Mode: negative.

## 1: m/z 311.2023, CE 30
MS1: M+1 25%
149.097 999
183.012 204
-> Likely formula C21H28O2 ([M-H]-, ion C21H27O2-). Elutes at 611 s.
Chance of each structure for C21H28O2 [M-H]-: 2-[(3,5-diethyl-2-hydroxyphenyl)methyl]-4,6-diethylphenol, CCc1cc(CC)c(O)c(Cc2cc(CC)cc(CC)c2O)c1 (0.10) | Cc1cc(Cc2cc(C)c(C(C)C)cc2O)c(O)cc1C(C)C (0.07) | 2-tert-butyl-6-[(3-tert-butyl-2-hydroxyphenyl)methyl]phenol, CC(C)(C)c1cccc(Cc2cccc(C(C)(C)C)c2O)c1O (0.06) | 4-tert-butyl-2-[(5-tert-butyl-2-hydroxyphenyl)methyl]phenol, CC(C)(C)c1ccc(O)c(Cc2cc(C(C)(C)C)ccc2O)c1 (0.06) | other (0.71)
Assigned peaks: 149.097 = C10H13O- (C11H14O lost)

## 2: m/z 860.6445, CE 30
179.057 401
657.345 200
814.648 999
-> The ion is C47H90NO12-. This scan alone may not settle the call. Elutes at 611 s.

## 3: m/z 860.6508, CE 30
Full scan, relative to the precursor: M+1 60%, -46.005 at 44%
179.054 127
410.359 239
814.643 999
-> The ion is C47H90NO12-. Elutes at 613 s.
Assigned peaks: 814.643 = C46H88NO10- (CH2O2 lost)

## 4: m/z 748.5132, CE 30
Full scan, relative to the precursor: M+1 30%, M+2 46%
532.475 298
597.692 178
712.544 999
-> Best ion formula, uncertain: C40H75ClNO9-. Another ion of the same compound would help confirm this. Elutes at 616 s.

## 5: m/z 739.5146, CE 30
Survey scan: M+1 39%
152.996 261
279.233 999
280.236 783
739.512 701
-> [M-H]- of C41H74NO8P; a weak lead is CCCC=CCC=CCCCCCCCC(=O)NCCOP(=O)(O)OCC(O)COC(=O)CCCCCCCCCC=CCC=CCCCCC or something close to it. Likely class: Glycerophospholipids. What was isolated is the M+1 isotope of that ion. Elutes at 616 s.

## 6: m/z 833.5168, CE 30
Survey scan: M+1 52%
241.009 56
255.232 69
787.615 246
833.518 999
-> Best ion formula, uncertain: C43H78O13P-. This scan alone may not settle the call. Elutes at 617 s.

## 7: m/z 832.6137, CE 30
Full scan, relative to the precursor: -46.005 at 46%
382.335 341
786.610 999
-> The ion is C45H86NO12-. Likely class: Fatty Acyls. Elutes at 619 s.
Assigned peaks: 786.610 = C44H84NO10- (CH2O2 lost)

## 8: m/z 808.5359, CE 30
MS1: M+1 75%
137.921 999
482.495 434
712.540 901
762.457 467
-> Best ion formula, uncertain: C42H79ClNO11-. Another ion of the same compound would help confirm this. Some main peaks are unassigned, so the spectrum may be mixed. Elutes at 621 s.

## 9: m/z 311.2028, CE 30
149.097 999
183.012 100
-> Likely formula C21H28O2 ([M-H]-, ion C21H27O2-). Likely class: Benzene and substituted derivatives. Elutes at 621 s.
Chance of each structure for C21H28O2 [M-H]-: 2-[(3,5-diethyl-2-hydroxyphenyl)methyl]-4,6-diethylphenol, CCc1cc(CC)c(O)c(Cc2cc(CC)cc(CC)c2O)c1 (0.10) | Cc1cc(Cc2cc(C)c(C(C)C)cc2O)c(O)cc1C(C)C (0.07) | 2-tert-butyl-6-[(3-tert-butyl-2-hydroxyphenyl)methyl]phenol, CC(C)(C)c1cccc(Cc2cccc(C(C)(C)C)c2O)c1O (0.06) | 4-tert-butyl-2-[(5-tert-butyl-2-hydroxyphenyl)methyl]phenol, CC(C)(C)c1ccc(O)c(Cc2cc(C(C)(C)C)ccc2O)c1 (0.06) | other (0.71)
Assigned peaks: 149.097 = C10H13O- (C11H14O lost)

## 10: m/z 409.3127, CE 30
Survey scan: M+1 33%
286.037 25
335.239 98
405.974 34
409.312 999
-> Best ion formula, uncertain: C28H41O2-. Elutes at 623 s.
Assigned peaks: 409.312 = C28H41O2- precursor | 335.239 = C24H31O- (C4H10O lost)

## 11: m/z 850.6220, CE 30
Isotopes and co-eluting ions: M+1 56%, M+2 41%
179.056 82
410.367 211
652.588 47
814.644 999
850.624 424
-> Likely formula C46H89NO10 ([M+Cl]-, ion C46H89ClNO10-). Elutes at 623 s.
Assigned peaks: 850.624 = C46H89ClNO10- precursor | 814.644 = C46H88NO10- (HCl lost) | 652.588 = C40H78NO5- (C6H11ClO5 lost) | 179.056 = C6H11O6-

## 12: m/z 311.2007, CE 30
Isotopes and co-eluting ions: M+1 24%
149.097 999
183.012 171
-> Likely formula C21H28O2 ([M-H]-, ion C21H27O2-). Elutes at 624 s.
Chance of each structure for C21H28O2 [M-H]-: 2-[(3,5-diethyl-2-hydroxyphenyl)methyl]-4,6-diethylphenol, CCc1cc(CC)c(O)c(Cc2cc(CC)cc(CC)c2O)c1 (0.10) | Cc1cc(Cc2cc(C)c(C(C)C)cc2O)c(O)cc1C(C)C (0.07) | 2-tert-butyl-6-[(3-tert-butyl-2-hydroxyphenyl)methyl]phenol, CC(C)(C)c1cccc(Cc2cccc(C(C)(C)C)c2O)c1O (0.06) | 4-tert-butyl-2-[(5-tert-butyl-2-hydroxyphenyl)methyl]phenol, CC(C)(C)c1ccc(O)c(Cc2cc(C(C)(C)C)ccc2O)c1 (0.06) | other (0.71)
Assigned peaks: 149.097 = C10H13O- (C11H14O lost)

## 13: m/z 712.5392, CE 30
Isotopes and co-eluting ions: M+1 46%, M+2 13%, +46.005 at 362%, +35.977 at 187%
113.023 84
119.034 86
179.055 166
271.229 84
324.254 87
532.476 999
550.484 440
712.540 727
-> Neutral losses: C6H10O5 to 550.484, C6H12O6 to 532.476. No formula scored well. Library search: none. Elutes at 627 s.

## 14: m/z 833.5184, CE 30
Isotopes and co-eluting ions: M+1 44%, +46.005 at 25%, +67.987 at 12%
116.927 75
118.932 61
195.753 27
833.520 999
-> The ion is C43H78O13P-. This scan alone may not settle the call. Elutes at 628 s.

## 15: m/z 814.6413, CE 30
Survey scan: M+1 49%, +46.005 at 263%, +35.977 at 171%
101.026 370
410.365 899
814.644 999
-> Lipid HexCer 40:1;O4 (C46H89NO10, [M-H]-); chains and positions are not fixed. Another ion of the same compound would help confirm this. Elutes at 628 s.
Assigned peaks: 814.644 = C46H88NO10- precursor | 410.365 = C25H48NO3-

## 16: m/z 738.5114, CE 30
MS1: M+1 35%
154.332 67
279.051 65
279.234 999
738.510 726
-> Likely formula C41H74NO8P ([M-H]-, ion C41H73NO8P-). Likely class: Glycerophospholipids. This scan alone may not settle the call. Elutes at 630 s.
Chance of each structure for C41H74NO8P [M-H]-: LNAPE 18:2/N-18:2, CCCCCC=CCC=CCCCCCCCC(=O)NCCOP(=O)(O)OCC(O)COC(=O)CCCCCCCC=CCC=CCCCCC (0.27) | other (0.73)
Assigned peaks: 738.510 = C41H73NO8P- precursor | 279.234 = C18H31O2-

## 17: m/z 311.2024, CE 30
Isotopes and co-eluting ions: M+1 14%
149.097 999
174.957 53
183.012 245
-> Likely formula C21H28O2 ([M-H]-, ion C21H27O2-). Elutes at 632 s.
Assigned peaks: 149.097 = C10H13O- (C11H14O lost)

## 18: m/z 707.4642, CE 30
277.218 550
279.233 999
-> Likely formula C40H69O8P ([M-H]-, ion C40H68O8P-). Elutes at 633 s.
Chance of each structure for C40H69O8P [M-H]-: CCCCCC=CCC=CCC=CCCCCC(=O)OCC(COP(=O)(O)OC)OC(=O)CCCCCCCC=CCC=CCCCCC (in silico) (0.16) | other (0.84)
Assigned peaks: 279.233 = C18H31O2- | 277.218 = C18H29O2-

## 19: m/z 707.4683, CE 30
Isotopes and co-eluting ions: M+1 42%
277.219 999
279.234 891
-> Best ion formula, uncertain: C40H68O8P-. This scan alone may not settle the call. Elutes at 634 s.

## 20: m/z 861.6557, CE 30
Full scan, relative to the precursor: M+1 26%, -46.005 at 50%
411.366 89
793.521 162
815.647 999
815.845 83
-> The ion is C47H90NO12-. What was isolated is the M+1 isotope of that ion. Elutes at 643 s.

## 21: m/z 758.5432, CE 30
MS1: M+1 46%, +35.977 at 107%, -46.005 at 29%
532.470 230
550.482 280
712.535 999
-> The ion is C41H76NO11-. Likely class: Sphingolipids. Elutes at 646 s.
Assigned peaks: 712.535 = C40H74NO9- (CH2O2 lost) | 550.482 = C34H64NO4-

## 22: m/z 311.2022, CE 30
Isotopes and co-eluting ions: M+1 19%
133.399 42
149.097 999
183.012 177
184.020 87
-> Likely formula C21H28O2 ([M-H]-, ion C21H27O2-). Likely class: Benzene and substituted derivatives. Elutes at 653 s.
Chance of each structure for C21H28O2 [M-H]-: 4-tert-butyl-2-[(5-tert-butyl-2-hydroxyphenyl)methyl]phenol, CC(C)(C)c1ccc(O)c(Cc2cc(C(C)(C)C)ccc2O)c1 (0.11) | Cc1ccc(C(C)C)c(O)c1Cc1c(C)ccc(C(C)C)c1O (0.09) | 2-tert-butyl-6-[(3-tert-butyl-2-hydroxyphenyl)methyl]phenol, CC(C)(C)c1cccc(Cc2cccc(C(C)(C)C)c2O)c1O (0.05) | 4-butan-2-yl-2-[(5-butan-2-yl-2-hydroxyphenyl)methyl]phenol, CCC(C)c1ccc(O)c(Cc2cc(C(C)CC)ccc2O)c1 (0.04) | Cc1cc(Cc2cc(C)c(C(C)C)cc2O)c(O)cc1C(C)C (0.03) | other (0.68)
Assigned peaks: 149.097 = C10H13O- (C11H14O lost)

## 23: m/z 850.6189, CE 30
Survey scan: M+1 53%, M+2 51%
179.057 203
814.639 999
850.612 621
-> Likely formula C46H89NO10 ([M+Cl]-, ion C46H89ClNO10-). Elutes at 654 s.
Assigned peaks: 850.612 = C46H89ClNO10- precursor | 814.639 = C46H88NO10- (HCl lost)

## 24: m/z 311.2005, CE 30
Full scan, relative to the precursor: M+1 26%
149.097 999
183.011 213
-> Likely formula C21H28O2 ([M-H]-, ion C21H27O2-). Elutes at 655 s.
Chance of each structure for C21H28O2 [M-H]-: 2-[(3,5-diethyl-2-hydroxyphenyl)methyl]-4,6-diethylphenol, CCc1cc(CC)c(O)c(Cc2cc(CC)cc(CC)c2O)c1 (0.10) | Cc1cc(Cc2cc(C)c(C(C)C)cc2O)c(O)cc1C(C)C (0.07) | 2-tert-butyl-6-[(3-tert-butyl-2-hydroxyphenyl)methyl]phenol, CC(C)(C)c1cccc(Cc2cccc(C(C)(C)C)c2O)c1O (0.06) | 4-tert-butyl-2-[(5-tert-butyl-2-hydroxyphenyl)methyl]phenol, CC(C)(C)c1ccc(O)c(Cc2cc(C(C)(C)C)ccc2O)c1 (0.06) | other (0.71)
Assigned peaks: 149.097 = C10H13O- (C11H14O lost)

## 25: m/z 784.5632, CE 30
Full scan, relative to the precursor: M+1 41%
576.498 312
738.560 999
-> The ion is C43H78NO11-. This scan alone may not settle the call. Elutes at 655 s.

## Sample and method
Sample origin: Ipomoea batatas
Acquired on: Shimadzu LCMS-9030
Material: leaves
Method: reversed-phase C18, negative mode, Shimadzu LCMS-9030 qTOF
Extract: 80% methanol
Strain: Atacama
Sample: number: 2; chromatography: Reversed phase; Shim pack Velox C18 (100 x 2.1 mm, 2.7 um)
Dataset: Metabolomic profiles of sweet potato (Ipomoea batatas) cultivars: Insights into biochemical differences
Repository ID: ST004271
